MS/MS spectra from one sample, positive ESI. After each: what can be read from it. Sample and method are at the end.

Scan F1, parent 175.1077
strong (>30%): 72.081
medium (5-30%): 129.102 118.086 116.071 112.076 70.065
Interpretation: [M+H]+ of C7H14N2O3; a weak lead is Gly-Val, CC(C)C(NC(=O)CN)C(=O)O or something close to it. Class: Carboxylic acids and derivatives. RT 1.2 min.
Possible structures for C7H14N2O3 [M+H]+ (probability): Gly-Val, CC(C)C(NC(=O)CN)C(=O)O: 0.56; Glycylnorvaline, CCCC(NC(=O)CN)C(=O)O: 0.04; none of these: 0.40
Peak formulas, by exact mass: 70.065: C4H8N+; 72.081: C4H10N+; 112.076: C6H10NO+ (CH5NO2 lost); 116.071: C5H10NO2+ (C2H5NO lost); 118.086: C5H12NO2+ (C2H3NO lost); 129.102: C6H13N2O+ (CH2O2 lost)

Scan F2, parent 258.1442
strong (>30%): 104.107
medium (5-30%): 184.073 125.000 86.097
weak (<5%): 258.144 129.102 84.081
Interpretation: Tentative composition C11H20N3O4+. RT 1.1 min.
Possible structures for C11H19N3O4 [M+H]+ (probability): PyroGlu-Lys, NCCCCC(NC(=O)C1CCC(=O)N1)C(=O)O: 0.30; none of these: 0.70
Peak formulas, by exact mass: 84.081: C5H10N+; 86.097: C5H12N+; 104.107: C5H14NO+; 258.144: C11H20N3O4+ (precursor)

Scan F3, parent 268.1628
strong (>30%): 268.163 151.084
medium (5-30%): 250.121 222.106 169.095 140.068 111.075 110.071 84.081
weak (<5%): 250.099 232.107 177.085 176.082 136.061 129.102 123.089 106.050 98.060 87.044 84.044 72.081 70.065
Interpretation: [M+Na]+ of C11H23N3O3; a weak lead is Lysylvaline, CC(C)C(NC(=O)C(N)CCCCN)C(=O)O or something close to it. Class: Carboxylic acids and derivatives. RT 1.0 min.
Possible structures for C11H23N3O3 [M+Na]+ (probability): Lysylvaline, CC(C)C(NC(=O)C(N)CCCCN)C(=O)O: 0.21; none of these: 0.79
Peak formulas, by exact mass: 70.065: C4H8N+; 84.044: C4H6NO+; 84.081: C5H10N+; 98.060: C5H8NO+; 106.050: C3H8NO3+; 110.071: C5H8N3+; 123.089: C5H12N2Na+; 129.102: C6H13N2O+; 140.068: C5H11NNaO2+; 151.084: C6H12N2NaO+; 169.095: C6H14N2NaO2+ (C5H9NO lost); 268.163: C11H23N3NaO3+ (precursor)

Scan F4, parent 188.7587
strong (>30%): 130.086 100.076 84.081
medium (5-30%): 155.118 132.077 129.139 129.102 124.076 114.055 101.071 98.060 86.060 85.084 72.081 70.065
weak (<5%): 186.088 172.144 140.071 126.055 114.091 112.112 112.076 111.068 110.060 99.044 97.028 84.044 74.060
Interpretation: Unassigned. RT 0.9 min.

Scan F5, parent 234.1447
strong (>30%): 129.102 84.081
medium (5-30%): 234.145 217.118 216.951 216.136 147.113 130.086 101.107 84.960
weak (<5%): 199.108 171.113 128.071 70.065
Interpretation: [M+H]+ of C9H19N3O4; probably Seryl-lysine, NCCCCC(NC(=O)C(N)CO)C(=O)O or a near isomer. Class: Carboxylic acids and derivatives. RT 0.9 min.
Possible structures for C9H19N3O4 [M+H]+ (probability): Seryl-lysine, NCCCCC(NC(=O)C(N)CO)C(=O)O: 0.76; none of these: 0.24
Peak formulas, by exact mass: 84.081: C5H10N+; 101.107: C5H13N2+; 129.102: C6H13N2O+; 130.086: C6H12NO2+; 147.113: C6H15N2O2+ (C3H5NO2 lost); 217.118: C9H17N2O4+ (NH3 lost); 234.145: C9H20N3O4+ (precursor)

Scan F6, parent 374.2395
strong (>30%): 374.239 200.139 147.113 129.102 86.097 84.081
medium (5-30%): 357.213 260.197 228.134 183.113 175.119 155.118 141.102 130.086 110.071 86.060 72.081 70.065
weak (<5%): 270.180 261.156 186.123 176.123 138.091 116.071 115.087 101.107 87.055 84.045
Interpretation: [M+H]+ of C16H31N5O5; a weak lead is asparagylleucyllysine, CC(C)CC(NC(=O)C(N)CC(N)=O)C(=O)NC(CCCCN)C(=O)O or something close to it. Class: Polypeptides. RT 1.2 min.
Possible structures for C16H31N5O5 [M+H]+ (probability): asparagylleucyllysine, CC(C)CC(NC(=O)C(N)CC(N)=O)C(=O)NC(CCCCN)C(=O)O: 0.21; asparagylisoleucyllysine, CCC(C)C(NC(=O)C(N)CC(N)=O)C(=O)NC(CCCCN)C(=O)O: 0.07; none of these: 0.72
Peak formulas, by exact mass: 70.065: C4H8N+; 72.081: C4H10N+; 84.081: C5H10N+; 86.060: C4H8NO+; 86.097: C5H12N+; 87.055: C3H7N2O+; 101.107: C5H13N2+; 110.071: C5H8N3+; 129.102: C6H13N2O+; 130.086: C6H12NO2+; 138.091: C8H12NO+; 141.102: C7H13N2O+; 147.113: C6H15N2O2+; 155.118: C8H15N2O+; 175.119: C6H15N4O2+; 183.113: C9H15N2O2+; 200.139: C9H18N3O2+; 228.134: C10H18N3O3+; 260.197: C12H26N3O3+; 357.213: C16H29N4O5+ (NH3 lost); 374.239: C16H32N5O5+ (precursor)

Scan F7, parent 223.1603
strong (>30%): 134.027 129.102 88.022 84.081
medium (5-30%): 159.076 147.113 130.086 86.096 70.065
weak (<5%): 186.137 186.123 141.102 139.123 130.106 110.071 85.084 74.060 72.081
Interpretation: Fragments with one fitting formula: 86.096 C5H12N+. RT 1.0 min.

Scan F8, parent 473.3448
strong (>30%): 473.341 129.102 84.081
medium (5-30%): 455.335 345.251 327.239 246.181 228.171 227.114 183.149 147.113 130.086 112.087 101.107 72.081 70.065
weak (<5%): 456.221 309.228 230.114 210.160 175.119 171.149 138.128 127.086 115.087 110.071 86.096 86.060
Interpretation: Formula candidates: C22H45N6O5+ 0.80. Top candidate: [M+H]+ of C22H44N6O5. Under C22H45N6O5+: peaks explained: 455.335 C22H43N6O4+, 327.239 C16H31N4O3+, 309.228 C16H29N4O2+, 246.181 C11H24N3O3+, 228.171 C11H22N3O2+, 227.114 C9H15N4O3+, 183.149 C10H19N2O+, 147.113 C6H15N2O2+, 130.086 C6H12NO2+, 129.102 C6H13N2O+, 127.086 C6H11N2O+, 112.087 C5H10N3+, 101.107 C5H13N2+, 84.081 C5H10N+, 72.081 C4H10N+, 70.065 C4H8N+. RT 1.0 min.

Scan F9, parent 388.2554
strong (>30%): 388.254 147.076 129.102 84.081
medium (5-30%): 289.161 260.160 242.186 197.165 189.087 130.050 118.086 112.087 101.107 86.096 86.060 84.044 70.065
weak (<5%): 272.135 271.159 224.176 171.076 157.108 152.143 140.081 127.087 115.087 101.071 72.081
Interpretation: Likely formula C17H33N5O5 ([M+H]+, ion C17H34N5O5+). Class: Polypeptides. RT 1.2 min.
Possible structures for C17H33N5O5 [M+H]+ (probability): Lys-Leu-Gln, CC(C)CC(NC(=O)C(N)CCCCN)C(=O)NC(CCC(N)=O)C(=O)O: 0.14; Lys-Ile-Gln, CCC(C)C(NC(=O)C(N)CCCCN)C(=O)NC(CCC(N)=O)C(=O)O: 0.04; none of these: 0.82
Peak formulas, by exact mass: 70.065: C4H8N+; 84.044: C4H6NO+; 84.081: C5H10N+; 86.060: C4H8NO+; 86.096: C5H12N+; 101.107: C5H13N2+; 112.087: C5H10N3+; 118.086: C5H12NO2+; 129.102: C6H13N2O+; 130.050: C5H8NO3+; 147.076: C5H11N2O3+; 189.087: C7H13N2O4+; 197.165: C11H21N2O+; 242.186: C12H24N3O2+; 260.160: C11H22N3O4+; 272.135: C10H18N5O4+; 388.254: C17H34N5O5+ (precursor)

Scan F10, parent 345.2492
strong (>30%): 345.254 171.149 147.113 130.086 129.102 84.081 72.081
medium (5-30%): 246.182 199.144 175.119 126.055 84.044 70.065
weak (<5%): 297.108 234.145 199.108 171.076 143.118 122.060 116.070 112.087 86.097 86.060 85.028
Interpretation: [M+H]+ of C16H32N4O4; a weak lead is valylvalyllysine, CC(C)C(N)C(=O)NC(C(=O)NC(CCCCN)C(=O)O)C(C)C or something close to it. Class: Polypeptides. RT 1.1 min.
Possible structures for C16H32N4O4 [M+H]+ (probability): valylvalyllysine, CC(C)C(N)C(=O)NC(C(=O)NC(CCCCN)C(=O)O)C(C)C: 0.66; none of these: 0.34
Peak formulas, by exact mass: 70.065: C4H8N+; 72.081: C4H10N+; 84.044: C4H6NO+; 84.081: C5H10N+; 86.097: C5H12N+; 126.055: C6H8NO2+; 129.102: C6H13N2O+; 130.086: C6H12NO2+; 147.113: C6H15N2O2+; 171.149: C9H19N2O+; 175.119: C6H15N4O2+; 199.144: C10H19N2O2+; 246.182: C11H24N3O3+ (C5H9NO lost); 345.254: C16H33N4O4+ (precursor)

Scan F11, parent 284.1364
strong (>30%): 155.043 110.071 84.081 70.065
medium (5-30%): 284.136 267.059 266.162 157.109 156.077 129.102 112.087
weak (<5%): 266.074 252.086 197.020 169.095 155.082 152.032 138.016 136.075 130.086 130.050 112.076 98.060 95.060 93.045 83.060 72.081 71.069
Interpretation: Fragments with one fitting formula: 156.077 C6H10N3O2+, 129.102 C6H13N2O+, 112.087 C5H10N3+, 110.071 C5H8N3+, 84.081 C5H10N+, 70.065 C4H8N+. Commonly read as 110.071 (histidine immonium), 84.081 (lysine or pipecolate immonium), 70.065 (proline immonium), though other structures fit. RT 1.0 min.

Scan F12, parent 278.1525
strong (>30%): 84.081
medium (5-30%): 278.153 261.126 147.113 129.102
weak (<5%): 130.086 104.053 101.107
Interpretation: [M+H]+ of C11H23N3O3S; a weak lead is Lys-Met, CSCCC(NC(=O)C(N)CCCCN)C(=O)O or something close to it. Class: Carboxylic acids and derivatives. RT 1.1 min.
Possible structures for C11H23N3O3S [M+H]+ (probability): Lys-Met, CSCCC(NC(=O)C(N)CCCCN)C(=O)O: 0.55; methionyllysine, CSCCC(N)C(=O)NC(CCCCN)C(=O)O: 0.05; none of these: 0.40
Peak formulas, by exact mass: 84.081: C5H10N+; 129.102: C6H13N2O+; 147.113: C6H15N2O2+; 261.126: C11H21N2O3S+ (NH3 lost); 278.153: C11H24N3O3S+ (precursor)

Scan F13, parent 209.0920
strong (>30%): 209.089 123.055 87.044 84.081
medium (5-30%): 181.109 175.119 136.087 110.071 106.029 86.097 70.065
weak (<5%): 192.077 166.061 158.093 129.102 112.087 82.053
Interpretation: [M]+ of C10H13N2O3; best candidate, uncertain: 4-(3-carbamoylpyridin-1-ium-1-yl)butanoic acid, NC(=O)c1ccc[n+](CCCC(=O)O)c1. RT 1.1 min.
Possible structures for C10H13N2O3 [M]+ (probability): 4-(3-carbamoylpyridin-1-ium-1-yl)butanoic acid, NC(=O)c1ccc[n+](CCCC(=O)O)c1: 0.69; none of these: 0.31
Peak formulas, by exact mass: 70.065: C4H8N+; 84.081: C5H10N+; 87.044: C4H7O2+; 106.029: C6H4NO+; 123.055: C6H7N2O+ (C4H6O2 lost)

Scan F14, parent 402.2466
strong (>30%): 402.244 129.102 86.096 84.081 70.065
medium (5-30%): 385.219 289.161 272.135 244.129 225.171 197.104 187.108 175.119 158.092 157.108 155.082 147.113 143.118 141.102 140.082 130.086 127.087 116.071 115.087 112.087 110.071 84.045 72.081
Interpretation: Formula candidates: C16H32N7O5+ 0.35. Mass differences fit NH3 to 385.219. Fragments with one fitting formula: 158.092 C6H12N3O2+, 157.108 C6H13N4O+, 155.082 C7H11N2O2+, 147.113 C6H15N2O2+, 143.118 C7H15N2O+, 141.102 C7H13N2O+, 140.082 C6H10N3O+, 130.086 C6H12NO2+, 129.102 C6H13N2O+, 127.087 C6H11N2O+, 116.071 C5H10NO2+, 115.087 C5H11N2O+, 112.087 C5H10N3+, 110.071 C5H8N3+, 86.096 C5H12N+, 84.081 C5H10N+, 84.045 C4H6NO+, 72.081 C4H10N+, 70.065 C4H8N+. Commonly read as 86.096 (leucine or isoleucine immonium), 84.081 (lysine or pipecolate immonium), 70.065 (proline immonium), though other structures fit. RT 1.2 min.

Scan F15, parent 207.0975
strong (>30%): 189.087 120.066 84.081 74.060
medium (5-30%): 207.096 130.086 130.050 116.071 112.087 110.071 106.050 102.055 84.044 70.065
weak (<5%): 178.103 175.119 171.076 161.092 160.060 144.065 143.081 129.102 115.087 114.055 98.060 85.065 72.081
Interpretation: [M+H]+ of C7H14N2O5; a weak lead is Serinylthreonine, CC(O)C(NC(=O)C(N)CO)C(=O)O or something close to it. Class: Carboxylic acids and derivatives. RT 1.0 min.
Possible structures for C7H14N2O5 [M+H]+ (probability): Serinylthreonine, CC(O)C(NC(=O)C(N)CO)C(=O)O: 0.65; none of these: 0.35
Peak formulas, by exact mass: 70.065: C4H8N+; 74.060: C3H8NO+; 84.044: C4H6NO+; 84.081: C5H10N+; 98.060: C5H8NO+; 102.055: C4H8NO2+; 106.050: C3H8NO3+; 115.087: C5H11N2O+ (C2H4O4 lost); 116.071: C5H10NO2+ (C2H5NO3 lost); 120.066: C4H10NO3+ (C3H5NO2 lost); 129.102: C6H13N2O+ (CH2O4 lost); 130.050: C5H8NO3+ (C2H7NO2 lost); 130.086: C6H12NO2+ (CH3NO3 lost); 189.087: C7H13N2O4+ (H2O lost); 207.096: C7H15N2O5+ (precursor)

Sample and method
Acquired on: Q Exactive
This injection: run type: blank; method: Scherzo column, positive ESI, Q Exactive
Project: Tomato Endophyte Positive Mode
